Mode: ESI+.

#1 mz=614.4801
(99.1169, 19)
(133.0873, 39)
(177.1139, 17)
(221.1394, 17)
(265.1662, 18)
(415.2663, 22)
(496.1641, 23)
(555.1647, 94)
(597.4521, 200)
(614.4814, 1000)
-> Mass differences fit NH3 to 597.4521. Small ions: 99.1169 C7H15+. No formula scored well. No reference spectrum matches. RT = 1.7 min

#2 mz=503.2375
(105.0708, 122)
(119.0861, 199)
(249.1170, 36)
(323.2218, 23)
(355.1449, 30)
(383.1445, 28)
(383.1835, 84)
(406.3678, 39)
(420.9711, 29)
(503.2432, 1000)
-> Small ions: 119.0861 C9H11+, 105.0708 C8H9+. No formula scored well. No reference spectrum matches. RT = 1.7 min

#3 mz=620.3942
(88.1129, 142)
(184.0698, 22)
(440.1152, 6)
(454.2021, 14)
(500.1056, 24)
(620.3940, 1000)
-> Ion formula probably C31H59NO9P+. RT = 1.7 min.
Peak formulas, by exact mass: 88.1129: C5H14N+; 620.3940: precursor

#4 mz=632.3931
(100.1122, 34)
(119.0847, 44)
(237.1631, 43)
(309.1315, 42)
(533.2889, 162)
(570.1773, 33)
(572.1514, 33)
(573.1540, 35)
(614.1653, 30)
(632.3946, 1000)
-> Small ions: 119.0847 C9H11+, 100.1122 C6H14N+. No formula scored well. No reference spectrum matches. RT = 1.7 min

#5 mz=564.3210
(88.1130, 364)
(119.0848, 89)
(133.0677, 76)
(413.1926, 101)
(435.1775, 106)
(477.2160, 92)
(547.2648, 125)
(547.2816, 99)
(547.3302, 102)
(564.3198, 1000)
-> Small ions: 119.0848 C9H11+, 88.1130 C5H14N+. No formula scored well. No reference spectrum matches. RT = 1.8 min

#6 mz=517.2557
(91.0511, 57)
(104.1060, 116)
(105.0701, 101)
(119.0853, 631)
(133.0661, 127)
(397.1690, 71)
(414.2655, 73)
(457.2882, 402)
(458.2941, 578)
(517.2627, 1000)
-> Small ions: 119.0853 C9H11+, 105.0701 C8H9+, 104.1060 C5H14NO+. Often a marker: 104.1060 (choline); isomers are possible. No formula scored well. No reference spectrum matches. RT = 1.9 min

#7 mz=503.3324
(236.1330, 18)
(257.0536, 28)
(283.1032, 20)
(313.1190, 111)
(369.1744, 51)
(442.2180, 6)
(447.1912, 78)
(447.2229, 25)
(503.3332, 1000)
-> Ion formula probably C25H52KO7+. Another ion of the same compound would help confirm this. RT = 2.1 min

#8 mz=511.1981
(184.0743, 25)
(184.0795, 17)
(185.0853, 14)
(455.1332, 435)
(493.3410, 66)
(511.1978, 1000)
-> C23H38NaO7P2+; most likely C23H38O7P2 as [M+Na]+. No structure assigned. Another ion of the same compound would help confirm this. RT = 2.1 min.
Peak formulas, by exact mass: 455.1332: C19H30NaO7P2+ (C4H8 lost); 511.1978: precursor

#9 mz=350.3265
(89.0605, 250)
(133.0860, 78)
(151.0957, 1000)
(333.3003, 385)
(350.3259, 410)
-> Tentatively 2-[2-(2-tridecoxyethoxy)ethoxy]ethanol, CCCCCCCCCCCCCOCCOCCOCCO or a related isomer (C19H40O4, [M+NH4]+). Class: Organooxygen compounds. RT = 2.2 min.
Chance of each structure for C19H40O4 [M+NH4]+: 2-[2-(2-tridecoxyethoxy)ethoxy]ethanol, CCCCCCCCCCCCCOCCOCCOCCO, p=0.51; other, p=0.49
Peak formulas, by exact mass: 151.0957: C6H15O4+; 333.3003: C19H41O4+ (NH3 lost); 350.3259: precursor

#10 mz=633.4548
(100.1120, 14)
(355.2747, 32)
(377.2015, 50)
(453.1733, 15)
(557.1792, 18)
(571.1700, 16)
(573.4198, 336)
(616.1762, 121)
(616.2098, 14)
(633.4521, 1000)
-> Ion formula probably C32H66NaO10+. Another ion of the same compound would help confirm this. RT = 2.3 min

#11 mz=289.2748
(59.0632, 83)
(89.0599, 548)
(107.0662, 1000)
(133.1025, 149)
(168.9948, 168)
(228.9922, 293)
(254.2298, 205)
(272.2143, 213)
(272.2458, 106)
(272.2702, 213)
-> Ion formula probably C17H37O3+. Another ion of the same compound would help confirm this. RT = 2.4 min

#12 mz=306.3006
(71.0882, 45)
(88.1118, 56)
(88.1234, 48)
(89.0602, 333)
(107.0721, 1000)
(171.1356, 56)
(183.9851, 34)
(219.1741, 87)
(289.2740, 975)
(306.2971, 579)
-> Mass differences fit NH3 to 289.2740. Small ions: 89.0602 C4H9O2+, 88.1118 C5H14N+. Often a marker: 89.0602 (polyethylene glycol unit); isomers are possible. No formula scored well. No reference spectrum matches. RT = 2.4 min

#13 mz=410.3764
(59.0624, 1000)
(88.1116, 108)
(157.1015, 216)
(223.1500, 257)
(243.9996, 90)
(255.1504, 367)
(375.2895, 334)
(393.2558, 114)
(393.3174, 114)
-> Small ions: 157.1015 C12H13+, 88.1116 C5H14N+. No formula scored well. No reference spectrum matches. RT = 2.4 min

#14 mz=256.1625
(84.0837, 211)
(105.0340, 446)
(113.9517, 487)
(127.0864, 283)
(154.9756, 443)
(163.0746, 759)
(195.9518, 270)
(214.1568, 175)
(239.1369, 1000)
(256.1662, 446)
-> No formula scored well. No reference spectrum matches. RT = 2.4 min

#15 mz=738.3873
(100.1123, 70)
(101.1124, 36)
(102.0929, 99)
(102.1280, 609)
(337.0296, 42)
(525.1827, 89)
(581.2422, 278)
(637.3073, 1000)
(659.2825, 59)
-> Small ions: 102.1280 C6H16N+, 100.1123 C6H14N+. No formula scored well. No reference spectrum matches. RT = 2.6 min

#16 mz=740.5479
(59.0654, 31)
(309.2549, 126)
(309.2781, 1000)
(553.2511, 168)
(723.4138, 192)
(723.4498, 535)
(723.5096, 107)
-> Ion formula probably C38H78NO12+. This scan alone may not settle the call. RT = 2.9 min

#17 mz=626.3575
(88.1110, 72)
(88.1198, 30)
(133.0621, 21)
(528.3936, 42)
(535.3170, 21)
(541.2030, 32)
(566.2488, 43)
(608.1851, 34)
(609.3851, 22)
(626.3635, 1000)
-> Small ions: 88.1110 C5H14N+. No formula scored well. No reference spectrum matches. RT = 3.0 min

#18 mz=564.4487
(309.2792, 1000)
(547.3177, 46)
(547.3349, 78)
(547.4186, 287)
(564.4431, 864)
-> Ion formula probably C30H62NO8+. RT = 3.1 min.
Peak formulas, by exact mass: 309.2792: C20H37O2+; 547.4186: C30H59O8+ (NH3 lost); 564.4431: precursor

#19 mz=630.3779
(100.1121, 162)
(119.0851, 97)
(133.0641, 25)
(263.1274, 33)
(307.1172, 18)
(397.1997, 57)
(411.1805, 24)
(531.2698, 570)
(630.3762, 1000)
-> Small ions: 119.0851 C9H11+, 100.1121 C6H14N+. Formula candidates: C32H57NO9P+ (score 0.35, explains 100%). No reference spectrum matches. RT = 3.1 min

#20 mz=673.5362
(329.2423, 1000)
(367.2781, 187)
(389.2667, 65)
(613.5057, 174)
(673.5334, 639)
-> Formula candidates: C37H73N2O8+ (score 0.19, explains 90%). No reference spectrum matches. RT = 3.2 min

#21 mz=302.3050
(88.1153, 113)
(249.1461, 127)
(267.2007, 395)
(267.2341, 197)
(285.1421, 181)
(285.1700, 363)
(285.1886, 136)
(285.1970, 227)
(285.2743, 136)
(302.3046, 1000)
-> Ion formula probably C18H40NO2+. RT = 3.3 min

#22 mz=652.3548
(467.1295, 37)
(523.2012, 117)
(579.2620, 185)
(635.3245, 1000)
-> Ion formula probably C34H56NO7P2+. RT = 3.8 min.
Peak formulas, by exact mass: 523.2012: C26H37O7P2+; 579.2620: C30H45O7P2+ (C4H11N lost); 635.3245: C34H53O7P2+ (NH3 lost)

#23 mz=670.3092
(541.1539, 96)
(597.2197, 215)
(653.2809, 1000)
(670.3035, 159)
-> Mass differences fit NH3 to 653.2809. No formula scored well. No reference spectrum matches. RT = 3.8 min

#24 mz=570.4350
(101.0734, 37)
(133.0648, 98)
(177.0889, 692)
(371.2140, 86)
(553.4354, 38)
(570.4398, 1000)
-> No formula scored well. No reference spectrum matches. RT = 4.2 min

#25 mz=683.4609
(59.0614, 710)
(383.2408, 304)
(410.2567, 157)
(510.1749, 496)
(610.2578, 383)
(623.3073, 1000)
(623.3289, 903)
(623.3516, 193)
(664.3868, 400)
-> Ion formula probably C36H69NaO8P+. Another ion of the same compound would help confirm this. RT = 5.0 min

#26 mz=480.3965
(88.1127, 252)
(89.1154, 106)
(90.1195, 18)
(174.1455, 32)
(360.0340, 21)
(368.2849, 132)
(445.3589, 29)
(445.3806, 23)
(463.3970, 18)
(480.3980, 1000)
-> Mass differences fit H2O + NH3 to 445.3589. Small ions: 88.1127 C5H14N+. No formula scored well. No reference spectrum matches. RT = 5.2 min

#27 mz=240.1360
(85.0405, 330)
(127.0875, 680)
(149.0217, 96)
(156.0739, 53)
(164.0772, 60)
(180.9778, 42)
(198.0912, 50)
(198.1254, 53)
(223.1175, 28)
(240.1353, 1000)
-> Small ions: 127.0875 C6H11N2O+, 85.0405 C3H5N2O+. No formula scored well. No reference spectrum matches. RT = 5.3 min

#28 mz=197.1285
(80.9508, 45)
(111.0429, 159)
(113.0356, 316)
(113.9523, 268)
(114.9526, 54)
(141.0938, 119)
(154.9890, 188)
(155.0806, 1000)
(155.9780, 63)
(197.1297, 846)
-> C10H17N2O2+; most likely C10H16N2O2 as [M+H]+. No structure assigned. RT = 5.5 min

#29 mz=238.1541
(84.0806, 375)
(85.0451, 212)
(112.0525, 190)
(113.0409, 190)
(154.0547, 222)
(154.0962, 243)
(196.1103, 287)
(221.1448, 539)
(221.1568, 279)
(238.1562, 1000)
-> Small ions: 84.0806 C5H10N+. Often a marker: 84.0806 (lysine or pipecolate immonium); isomers are possible. No formula scored well. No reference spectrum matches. RT = 5.6 min

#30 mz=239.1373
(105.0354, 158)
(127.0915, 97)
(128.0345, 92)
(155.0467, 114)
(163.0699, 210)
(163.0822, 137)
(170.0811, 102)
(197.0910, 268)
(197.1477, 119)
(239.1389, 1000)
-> Mass differences fit C3H6 to 197.0910. Small ions: 128.0345 C5H6NO3+. No formula scored well. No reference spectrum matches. RT = 5.6 min

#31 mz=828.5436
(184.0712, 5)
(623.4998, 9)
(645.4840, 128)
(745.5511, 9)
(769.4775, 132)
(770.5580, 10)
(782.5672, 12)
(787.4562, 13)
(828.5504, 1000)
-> Ion formula probably C46H78NNaO8P+. The selected precursor is its M+2 isotope peak. RT = 5.9 min

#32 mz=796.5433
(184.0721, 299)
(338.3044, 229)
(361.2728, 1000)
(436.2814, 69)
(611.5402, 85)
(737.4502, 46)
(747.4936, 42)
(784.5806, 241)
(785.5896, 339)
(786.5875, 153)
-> A weak lead: PS O-38:5, C44H78NO9P, [M+H]+. RT = 6.3 min.
Peak formulas, by exact mass: 184.0721: C5H15NO4P+; 338.3044: C21H40NO2+; 361.2728: C23H37O3+; 611.5402: C41H71O3+; 747.4936: C43H72O8P+ (CH7NO lost)

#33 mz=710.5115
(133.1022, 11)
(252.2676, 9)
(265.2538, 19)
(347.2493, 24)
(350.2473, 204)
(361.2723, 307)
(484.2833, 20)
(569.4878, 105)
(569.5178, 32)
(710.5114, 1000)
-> Ion formula probably C40H73NO7P+. RT = 6.4 min.
Peak formulas, by exact mass: 265.2538: C18H33O+; 361.2723: C23H37O3+; 484.2833: C25H43NO6P+; 710.5114: precursor

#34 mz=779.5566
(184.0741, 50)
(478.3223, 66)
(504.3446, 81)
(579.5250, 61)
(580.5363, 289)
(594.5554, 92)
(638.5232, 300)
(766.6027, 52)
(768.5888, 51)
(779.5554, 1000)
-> Ion formula probably C40H80N2O10P+. RT = 6.6 min.
Peak formulas, by exact mass: 184.0741: C5H15NO4P+; 504.3446: C26H51NO6P+; 779.5554: precursor

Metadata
Study organism: Homo sapiens
Study: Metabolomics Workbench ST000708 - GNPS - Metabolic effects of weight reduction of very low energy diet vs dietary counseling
